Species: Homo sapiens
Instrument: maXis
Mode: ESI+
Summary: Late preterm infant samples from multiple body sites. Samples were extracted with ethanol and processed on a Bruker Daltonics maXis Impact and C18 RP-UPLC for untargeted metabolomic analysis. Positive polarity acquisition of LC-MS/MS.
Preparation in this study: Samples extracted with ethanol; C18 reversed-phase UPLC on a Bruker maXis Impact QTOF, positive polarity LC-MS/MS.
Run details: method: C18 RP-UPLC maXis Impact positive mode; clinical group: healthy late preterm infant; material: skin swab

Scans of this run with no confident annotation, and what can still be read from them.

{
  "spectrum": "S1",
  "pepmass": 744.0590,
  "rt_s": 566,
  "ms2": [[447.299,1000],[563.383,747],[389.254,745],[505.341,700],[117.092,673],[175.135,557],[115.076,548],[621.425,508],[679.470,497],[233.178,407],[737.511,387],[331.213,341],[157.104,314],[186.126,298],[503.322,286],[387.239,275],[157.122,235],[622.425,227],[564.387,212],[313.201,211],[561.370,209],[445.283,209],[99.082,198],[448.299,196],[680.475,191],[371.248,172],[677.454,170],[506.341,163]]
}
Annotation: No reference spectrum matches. No formula scored well. Fragments with one fitting formula: 99.082 C6H11O+.

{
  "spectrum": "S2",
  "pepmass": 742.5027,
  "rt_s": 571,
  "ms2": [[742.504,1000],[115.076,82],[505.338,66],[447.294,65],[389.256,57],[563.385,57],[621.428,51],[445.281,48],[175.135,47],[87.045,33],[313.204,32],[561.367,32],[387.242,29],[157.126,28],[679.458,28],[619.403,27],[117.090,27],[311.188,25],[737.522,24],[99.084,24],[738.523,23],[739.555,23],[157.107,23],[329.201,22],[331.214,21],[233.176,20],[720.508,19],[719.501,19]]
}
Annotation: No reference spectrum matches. Candidate ion formulas, none certain: C40H73NO9P+ (84% of fragment height). Fragments with one fitting formula: 87.045 C4H7O2+.

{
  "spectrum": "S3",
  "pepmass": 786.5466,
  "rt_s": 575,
  "ms2": [[786.547,1000,"precursor"],[447.299,15],[505.341,14],[679.462,13],[175.133,11,"C9H19O3+"],[563.378,11],[117.093,10,"C6H13O2+"],[389.257,9],[621.422,9],[186.125,8,"C11H17NNa+"],[737.518,7],[448.301,7],[157.123,6,"C9H17O2+"],[157.105,6],[233.176,6,"C12H25O4+"],[564.388,5]]
}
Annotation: Likely the lipid PC O-36:6 (C44H78NO7P, [M+Na]+). Another ion of the same compound would help confirm this.

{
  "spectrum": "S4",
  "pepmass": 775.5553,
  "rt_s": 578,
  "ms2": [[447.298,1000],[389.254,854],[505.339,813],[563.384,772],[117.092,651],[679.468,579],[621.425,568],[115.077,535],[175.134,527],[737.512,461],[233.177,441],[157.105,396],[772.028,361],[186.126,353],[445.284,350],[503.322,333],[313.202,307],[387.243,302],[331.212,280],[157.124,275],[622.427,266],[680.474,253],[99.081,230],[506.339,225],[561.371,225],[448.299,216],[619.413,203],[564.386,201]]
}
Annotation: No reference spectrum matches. No formula scored well. Fragments with one fitting formula: 157.124 C9H17O2+.

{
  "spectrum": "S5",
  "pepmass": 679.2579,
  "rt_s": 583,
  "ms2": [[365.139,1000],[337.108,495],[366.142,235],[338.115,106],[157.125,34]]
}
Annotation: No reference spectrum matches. Candidate ion formulas, none certain: C33H43O15+ (89% of fragment height).

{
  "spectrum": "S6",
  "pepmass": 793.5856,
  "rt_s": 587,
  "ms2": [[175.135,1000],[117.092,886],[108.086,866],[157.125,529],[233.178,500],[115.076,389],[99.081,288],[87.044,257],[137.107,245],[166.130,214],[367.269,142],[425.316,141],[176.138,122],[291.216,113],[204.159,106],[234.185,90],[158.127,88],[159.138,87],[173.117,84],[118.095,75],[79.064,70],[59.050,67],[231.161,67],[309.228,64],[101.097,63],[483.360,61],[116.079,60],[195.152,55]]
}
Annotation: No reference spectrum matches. No formula scored well. Fragments with one fitting formula: 87.044 C4H7O2+, 59.050 C3H7O+.

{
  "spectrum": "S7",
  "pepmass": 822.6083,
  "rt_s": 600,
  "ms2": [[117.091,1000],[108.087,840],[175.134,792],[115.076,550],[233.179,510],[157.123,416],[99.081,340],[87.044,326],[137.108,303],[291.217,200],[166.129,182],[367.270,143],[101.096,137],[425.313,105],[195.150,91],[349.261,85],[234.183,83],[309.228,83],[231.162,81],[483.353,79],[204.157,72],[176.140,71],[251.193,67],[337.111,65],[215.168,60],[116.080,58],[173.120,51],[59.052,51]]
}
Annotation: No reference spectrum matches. No formula scored well. Fragments with one fitting formula: 137.108 C8H13N2+, 87.044 C4H7O2+.

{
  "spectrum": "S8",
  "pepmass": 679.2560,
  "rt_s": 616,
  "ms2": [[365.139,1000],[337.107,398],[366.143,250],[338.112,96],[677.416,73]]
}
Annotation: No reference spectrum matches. Candidate ion formulas, none certain: C33H43O15+ (91% of fragment height); C40H39O10+ (91% of fragment height).

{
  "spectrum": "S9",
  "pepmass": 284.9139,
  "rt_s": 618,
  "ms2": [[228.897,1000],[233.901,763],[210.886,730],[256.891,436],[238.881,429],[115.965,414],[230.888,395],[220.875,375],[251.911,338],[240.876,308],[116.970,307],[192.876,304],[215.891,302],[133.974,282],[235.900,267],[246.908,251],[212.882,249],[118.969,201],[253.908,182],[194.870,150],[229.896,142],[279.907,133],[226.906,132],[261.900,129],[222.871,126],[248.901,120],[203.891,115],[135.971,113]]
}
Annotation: Likely inorganic or metal-containing ion.

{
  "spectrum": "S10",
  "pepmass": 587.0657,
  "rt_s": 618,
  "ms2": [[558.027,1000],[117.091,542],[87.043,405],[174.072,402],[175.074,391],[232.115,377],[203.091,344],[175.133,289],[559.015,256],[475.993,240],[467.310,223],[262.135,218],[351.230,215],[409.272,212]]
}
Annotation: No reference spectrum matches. Candidate ion formulas, none certain: C23H23O16S+ (77% of fragment height). Fragments with one fitting formula: 87.043 C4H7O2+.

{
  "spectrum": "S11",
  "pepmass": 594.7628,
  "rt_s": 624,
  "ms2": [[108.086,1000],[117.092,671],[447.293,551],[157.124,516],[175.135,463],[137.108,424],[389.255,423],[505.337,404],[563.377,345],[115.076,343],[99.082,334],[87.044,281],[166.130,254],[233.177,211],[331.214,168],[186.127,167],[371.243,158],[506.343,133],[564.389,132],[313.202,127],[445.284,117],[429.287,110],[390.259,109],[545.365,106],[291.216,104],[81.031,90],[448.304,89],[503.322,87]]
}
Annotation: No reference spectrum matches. No formula scored well. Fragments with one fitting formula: 157.124 C9H17O2+, 87.044 C4H7O2+.

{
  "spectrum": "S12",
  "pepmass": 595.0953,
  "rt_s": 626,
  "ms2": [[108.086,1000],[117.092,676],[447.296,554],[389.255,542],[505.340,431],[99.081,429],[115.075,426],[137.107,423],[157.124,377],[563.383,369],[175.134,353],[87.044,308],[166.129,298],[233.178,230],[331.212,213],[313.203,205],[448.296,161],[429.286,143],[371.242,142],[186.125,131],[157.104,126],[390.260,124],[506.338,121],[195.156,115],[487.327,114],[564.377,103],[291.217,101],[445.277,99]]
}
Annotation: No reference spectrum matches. No formula scored well. Fragments with one fitting formula: 157.124 C9H17O2+, 87.044 C4H7O2+.

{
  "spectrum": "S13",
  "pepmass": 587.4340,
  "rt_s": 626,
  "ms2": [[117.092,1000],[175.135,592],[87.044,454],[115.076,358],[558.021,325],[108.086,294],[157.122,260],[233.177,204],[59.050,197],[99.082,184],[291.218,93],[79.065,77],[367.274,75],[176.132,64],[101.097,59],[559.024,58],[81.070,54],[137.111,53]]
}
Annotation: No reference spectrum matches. No formula scored well. Fragments with one fitting formula: 87.044 C4H7O2+, 59.050 C3H7O+.

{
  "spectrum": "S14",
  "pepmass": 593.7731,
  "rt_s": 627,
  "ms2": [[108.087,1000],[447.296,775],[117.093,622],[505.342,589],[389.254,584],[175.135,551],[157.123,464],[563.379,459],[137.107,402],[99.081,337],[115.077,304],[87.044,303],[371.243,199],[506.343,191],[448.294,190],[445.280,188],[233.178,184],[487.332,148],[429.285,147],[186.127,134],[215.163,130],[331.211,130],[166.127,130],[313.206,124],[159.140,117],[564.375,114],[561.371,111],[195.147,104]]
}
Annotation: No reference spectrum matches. No formula scored well. Fragments with one fitting formula: 159.140 C9H19O2+, 87.044 C4H7O2+.

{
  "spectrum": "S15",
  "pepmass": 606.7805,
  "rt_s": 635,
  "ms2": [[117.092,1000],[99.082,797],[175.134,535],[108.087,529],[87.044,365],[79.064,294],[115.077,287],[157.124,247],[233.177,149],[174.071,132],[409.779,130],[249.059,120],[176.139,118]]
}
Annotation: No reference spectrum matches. No formula scored well. Fragments with one fitting formula: 115.077 C6H11O2+, 87.044 C4H7O2+.

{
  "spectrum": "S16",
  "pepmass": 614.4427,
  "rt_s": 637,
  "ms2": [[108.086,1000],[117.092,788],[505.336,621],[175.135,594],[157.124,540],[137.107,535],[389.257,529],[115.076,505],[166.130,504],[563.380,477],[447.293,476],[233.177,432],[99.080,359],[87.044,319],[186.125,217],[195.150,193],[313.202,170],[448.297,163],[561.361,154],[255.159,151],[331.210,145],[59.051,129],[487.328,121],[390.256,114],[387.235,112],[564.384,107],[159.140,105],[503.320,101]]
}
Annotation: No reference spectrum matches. No formula scored well. Fragments with one fitting formula: 159.140 C9H19O2+, 157.124 C9H17O2+, 87.044 C4H7O2+, 59.051 C3H7O+.

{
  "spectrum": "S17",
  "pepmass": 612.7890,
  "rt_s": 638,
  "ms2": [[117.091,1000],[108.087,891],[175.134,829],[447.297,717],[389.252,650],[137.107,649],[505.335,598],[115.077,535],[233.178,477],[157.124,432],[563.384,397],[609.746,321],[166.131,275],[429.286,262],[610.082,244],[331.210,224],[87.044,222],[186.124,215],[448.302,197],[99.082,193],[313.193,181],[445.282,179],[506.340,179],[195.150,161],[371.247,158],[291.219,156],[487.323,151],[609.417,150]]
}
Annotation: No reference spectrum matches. No formula scored well. Fragments with one fitting formula: 157.124 C9H17O2+, 99.082 C6H11O+, 87.044 C4H7O2+.

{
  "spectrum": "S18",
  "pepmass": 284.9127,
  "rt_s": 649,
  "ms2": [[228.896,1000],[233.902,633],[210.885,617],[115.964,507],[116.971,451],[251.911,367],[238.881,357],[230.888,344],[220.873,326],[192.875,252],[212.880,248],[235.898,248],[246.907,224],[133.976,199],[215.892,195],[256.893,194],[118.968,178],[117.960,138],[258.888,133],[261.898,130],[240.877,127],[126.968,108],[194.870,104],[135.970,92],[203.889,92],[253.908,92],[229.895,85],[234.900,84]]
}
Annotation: Likely inorganic or metal-containing ion.

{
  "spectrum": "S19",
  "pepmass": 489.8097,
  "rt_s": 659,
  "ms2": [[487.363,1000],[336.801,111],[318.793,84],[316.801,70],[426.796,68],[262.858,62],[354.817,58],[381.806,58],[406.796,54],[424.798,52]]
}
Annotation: Likely inorganic or metal-containing ion.
